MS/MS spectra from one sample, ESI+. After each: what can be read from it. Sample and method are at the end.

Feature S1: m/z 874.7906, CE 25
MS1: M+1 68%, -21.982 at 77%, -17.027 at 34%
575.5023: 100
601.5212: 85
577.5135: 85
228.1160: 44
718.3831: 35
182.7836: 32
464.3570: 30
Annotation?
Ion formula C55H104NO6+; adduct and structure open. Retention time: 12.0 min.

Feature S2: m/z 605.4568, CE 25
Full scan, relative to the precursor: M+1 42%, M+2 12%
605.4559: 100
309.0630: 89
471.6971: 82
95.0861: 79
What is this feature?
Ion formula C35H66KO5+; adduct and structure open. This ion alone may not settle the call. Retention time: 11.3 min.

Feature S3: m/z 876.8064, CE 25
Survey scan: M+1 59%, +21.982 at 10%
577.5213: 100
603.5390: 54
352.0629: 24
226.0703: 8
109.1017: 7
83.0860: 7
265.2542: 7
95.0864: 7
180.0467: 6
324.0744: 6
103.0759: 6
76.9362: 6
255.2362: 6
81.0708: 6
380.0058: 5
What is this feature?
Ion formula C55H106NO6+; adduct and structure open. Retention time: 11.8 min.

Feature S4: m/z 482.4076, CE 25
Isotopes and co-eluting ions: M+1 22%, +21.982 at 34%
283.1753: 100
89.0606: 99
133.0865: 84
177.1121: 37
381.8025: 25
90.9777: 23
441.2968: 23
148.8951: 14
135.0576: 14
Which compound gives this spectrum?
Best ion formula, uncertain: C25H56NO7+. This spectrum alone may not be enough to confirm it. Retention time: 13.0 min.

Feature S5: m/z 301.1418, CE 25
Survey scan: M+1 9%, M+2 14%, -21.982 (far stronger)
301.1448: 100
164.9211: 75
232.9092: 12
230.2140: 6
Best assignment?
Ion formula C16H22NaO4+; adduct and structure open. This ion alone may not settle the call. Retention time: 12.2 min.

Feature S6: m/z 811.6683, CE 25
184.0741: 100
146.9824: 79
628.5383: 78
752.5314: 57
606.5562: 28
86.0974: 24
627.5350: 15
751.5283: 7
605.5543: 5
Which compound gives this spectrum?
Probably SM 42:3;O2, C47H91N2O6P, as [M+H]+. The spectrum may be mixed. Retention time: 11.4 min.

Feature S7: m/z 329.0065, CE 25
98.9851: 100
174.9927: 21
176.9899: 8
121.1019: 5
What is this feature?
Best ion formula, uncertain: C9H19Cl3O4P+. What was isolated is the M+2 isotope of that ion. (p = 0.71). Retention time: 13.6 min.

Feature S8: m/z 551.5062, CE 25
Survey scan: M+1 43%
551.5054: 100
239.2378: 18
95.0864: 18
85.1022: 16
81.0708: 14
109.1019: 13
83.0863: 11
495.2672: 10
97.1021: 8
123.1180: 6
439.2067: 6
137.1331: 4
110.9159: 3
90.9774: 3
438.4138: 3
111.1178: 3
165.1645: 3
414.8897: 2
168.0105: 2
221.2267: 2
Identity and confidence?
Ion formula C35H67O4+; adduct and structure open. Likely class: Glycerolipids. (p = 1.00). Retention time: 12.4 min.
Fragment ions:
  81.0708 = C6H9+
  83.0863 = C6H11+
  85.1022 = C6H13+
  95.0864 = C7H11+
  97.1021 = C7H13+
  109.1019 = C8H13+
  111.1178 = C8H15+
  123.1180 = C9H15+
  137.1331 = C10H17+
  165.1645 = C12H21+
  551.5054 = precursor

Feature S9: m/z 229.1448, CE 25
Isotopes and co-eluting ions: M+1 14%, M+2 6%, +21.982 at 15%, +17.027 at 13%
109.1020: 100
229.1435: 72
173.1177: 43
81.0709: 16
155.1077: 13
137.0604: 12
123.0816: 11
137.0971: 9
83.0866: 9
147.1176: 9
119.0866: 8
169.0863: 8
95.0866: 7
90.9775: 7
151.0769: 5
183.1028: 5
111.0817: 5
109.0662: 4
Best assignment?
Small ions: 155.1077 C9H15O2+, 137.0971 C9H13O+, 123.0816 C8H11O+, 109.1020 C8H13+, 95.0866 C7H11+, 83.0866 C6H11+, 81.0709 C6H9+. No confident formula. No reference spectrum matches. Retention time: 11.1 min.

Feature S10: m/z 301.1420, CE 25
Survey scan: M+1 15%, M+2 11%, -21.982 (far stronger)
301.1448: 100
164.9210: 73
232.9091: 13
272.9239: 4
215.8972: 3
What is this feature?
Ion formula C16H22NaO4+; adduct and structure open. Possibly formed in the source. Retention time: 12.8 min.

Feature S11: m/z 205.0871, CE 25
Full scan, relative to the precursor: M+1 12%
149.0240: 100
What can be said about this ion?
Likely Monobutyl phthalate, CCCCOC(=O)c1ccccc1C(=O)O or a close isomer (C12H14O4, [M+H-H2O]+). Likely class: Benzene and substituted derivatives. (p = 0.85). Retention time: 12.3 min.
Fragment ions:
  149.0240 = C8H5O3+ (C4H8 lost)
Candidates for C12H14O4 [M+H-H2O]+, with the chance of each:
  Monobutyl phthalate, CCCCOC(=O)c1ccccc1C(=O)O, p=40%
  none of these, p=60%

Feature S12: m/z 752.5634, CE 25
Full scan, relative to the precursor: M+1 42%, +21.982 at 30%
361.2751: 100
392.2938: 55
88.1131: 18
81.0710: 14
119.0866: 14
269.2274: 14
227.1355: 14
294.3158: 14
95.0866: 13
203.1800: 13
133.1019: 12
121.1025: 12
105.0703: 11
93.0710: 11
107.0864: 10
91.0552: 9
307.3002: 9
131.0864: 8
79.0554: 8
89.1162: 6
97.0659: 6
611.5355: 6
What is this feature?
Ion formula C43H79NO7P+; adduct and structure open. Likely class: Glycerophospholipids. (p = 0.99). Retention time: 11.2 min.
Fragment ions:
  79.0554 = C6H7+
  81.0710 = C6H9+
  88.1131 = C5H14N+
  91.0552 = C7H7+
  93.0710 = C7H9+
  95.0866 = C7H11+
  97.0659 = C6H9O+
  105.0703 = C8H9+
  107.0864 = C8H11+
  119.0866 = C9H11+
  121.1025 = C9H13+
  131.0864 = C10H11+
  133.1019 = C10H13+
  392.2938 = C24H40O4+•

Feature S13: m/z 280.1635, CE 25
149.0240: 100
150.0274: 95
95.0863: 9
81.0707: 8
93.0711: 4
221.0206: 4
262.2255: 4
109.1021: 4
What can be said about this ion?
[M+H]+ of C16H22O4; a weak lead is 2-O-butan-2-yl 1-O-butyl benzene-1,2-dicarboxylate, CCCCOC(=O)c1ccccc1C(=O)OC(C)CC or something close to it. Likely class: Benzene and substituted derivatives. What was isolated is the M+1 isotope of that ion. (p = 0.50). Retention time: 12.5 min.

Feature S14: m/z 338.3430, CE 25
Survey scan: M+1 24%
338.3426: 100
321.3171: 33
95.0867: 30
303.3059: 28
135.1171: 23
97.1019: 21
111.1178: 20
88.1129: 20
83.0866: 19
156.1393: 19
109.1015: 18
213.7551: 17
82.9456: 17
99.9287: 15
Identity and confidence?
Tentatively the lipid FA 22:1 amide (C22H43NO, [M+H]+). (p = 0.60). Retention time: 12.3 min.
Fragment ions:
  83.0866 = C6H11+
  88.1129 = C5H14N+
  95.0867 = C7H11+
  97.1019 = C7H13+
  109.1015 = C8H13+
  111.1178 = C8H15+
  135.1171 = C10H15+
  156.1393 = C9H18NO+ (C13H26 lost)
  303.3059 = C22H39+ (H2O + NH3 lost)
  321.3171 = C22H41O+ (NH3 lost)
  338.3426 = precursor

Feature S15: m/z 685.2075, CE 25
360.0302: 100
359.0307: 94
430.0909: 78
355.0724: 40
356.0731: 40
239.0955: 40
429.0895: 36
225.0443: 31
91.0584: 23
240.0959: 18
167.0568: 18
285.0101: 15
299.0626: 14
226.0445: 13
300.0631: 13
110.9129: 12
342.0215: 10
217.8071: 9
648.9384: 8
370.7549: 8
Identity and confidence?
Likely siloxane background ion. (p = 0.95) The spectrum may be mixed. Retention time: 12.7 min.

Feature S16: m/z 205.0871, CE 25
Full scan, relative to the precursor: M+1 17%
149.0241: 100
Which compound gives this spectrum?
Likely Monobutyl phthalate, CCCCOC(=O)c1ccccc1C(=O)O or a close isomer (C12H14O4, [M+H-H2O]+). Likely class: Benzene and substituted derivatives. (p = 0.85). Retention time: 13.6 min.
Fragment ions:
  149.0241 = C8H5O3+ (C4H8 lost)
Candidates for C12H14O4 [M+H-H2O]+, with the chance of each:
  Monobutyl phthalate, CCCCOC(=O)c1ccccc1C(=O)O, p=40%
  none of these, p=60%

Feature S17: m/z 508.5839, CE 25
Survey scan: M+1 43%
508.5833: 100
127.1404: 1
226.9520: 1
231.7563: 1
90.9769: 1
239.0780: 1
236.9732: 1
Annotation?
Likely inorganic or metal-containing ion. (p = 0.65). Retention time: 10.9 min.

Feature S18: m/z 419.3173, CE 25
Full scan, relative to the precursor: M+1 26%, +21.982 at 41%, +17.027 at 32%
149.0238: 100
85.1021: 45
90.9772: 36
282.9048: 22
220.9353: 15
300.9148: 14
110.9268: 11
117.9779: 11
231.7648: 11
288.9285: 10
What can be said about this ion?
[M+H]+ of C26H42O4; a weak lead is Diisononyl phthalate, CC(C)CCCCCCOC(=O)c1ccccc1C(=O)OCCCCCCC(C)C or something close to it. Likely class: Benzene and substituted derivatives. This scan alone may not settle the call. (p = 0.61). Retention time: 12.2 min.
Fragment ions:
  85.1021 = C6H13+
  149.0238 = C8H5O3+
Candidates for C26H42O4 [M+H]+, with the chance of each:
  Diisononyl phthalate, CC(C)CCCCCCOC(=O)c1ccccc1C(=O)OCCCCCCC(C)C, p=38%
  Octyl decyl phthalate, CCCCCCCCCCOC(=O)c1ccccc1C(=O)OCCCCCCCC, p=4%
  bis(2-ethylheptyl) benzene-1,2-dicarboxylate, CCCCCC(CC)COC(=O)c1ccccc1C(=O)OCC(CC)CCCCC, p=3%
  none of these, p=55%

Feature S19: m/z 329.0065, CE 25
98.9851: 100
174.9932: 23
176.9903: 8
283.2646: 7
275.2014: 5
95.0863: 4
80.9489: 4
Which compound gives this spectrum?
Likely inorganic or metal-containing ion. (p = 0.80) The spectrum may be mixed. Retention time: 13.1 min.

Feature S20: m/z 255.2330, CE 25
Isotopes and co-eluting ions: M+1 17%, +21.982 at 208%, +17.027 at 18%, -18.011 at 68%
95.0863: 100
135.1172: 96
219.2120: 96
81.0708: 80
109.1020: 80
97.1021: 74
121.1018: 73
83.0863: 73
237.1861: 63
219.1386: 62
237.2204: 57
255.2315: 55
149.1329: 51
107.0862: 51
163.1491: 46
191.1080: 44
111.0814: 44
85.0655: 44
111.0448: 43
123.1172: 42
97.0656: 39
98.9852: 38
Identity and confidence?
Losses from the precursor: 2 H2O to 219.2120. Small ions: 123.1172 C9H15+, 111.0814 C7H11O+, 109.1020 C8H13+, 97.1021 C7H13+, 97.0656 C6H9O+, 95.0863 C7H11+, 85.0655 C5H9O+, 83.0863 C6H11+, 81.0708 C6H9+. No confident formula. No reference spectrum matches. Retention time: 12.7 min.

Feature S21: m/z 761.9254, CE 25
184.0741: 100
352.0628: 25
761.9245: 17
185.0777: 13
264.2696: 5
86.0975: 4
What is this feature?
Likely multiply charged ion. This ion alone may not settle the call. (p = 0.90) The spectrum may be mixed. Retention time: 10.7 min.

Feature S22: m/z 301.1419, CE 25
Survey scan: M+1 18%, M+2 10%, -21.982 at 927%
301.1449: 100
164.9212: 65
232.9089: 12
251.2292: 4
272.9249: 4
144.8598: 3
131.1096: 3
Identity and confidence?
Ion formula C16H22NaO4+; adduct and structure open. This ion alone may not settle the call. Retention time: 13.9 min.

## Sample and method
Source: Mus musculus
Instrument: Thermo Q Exactive Plus Orbitrap
Time: 16 weeks
Method: positive mode, reversed phase C18
Genotype: wild type
Material: liver
Treatment: normal diet
Sample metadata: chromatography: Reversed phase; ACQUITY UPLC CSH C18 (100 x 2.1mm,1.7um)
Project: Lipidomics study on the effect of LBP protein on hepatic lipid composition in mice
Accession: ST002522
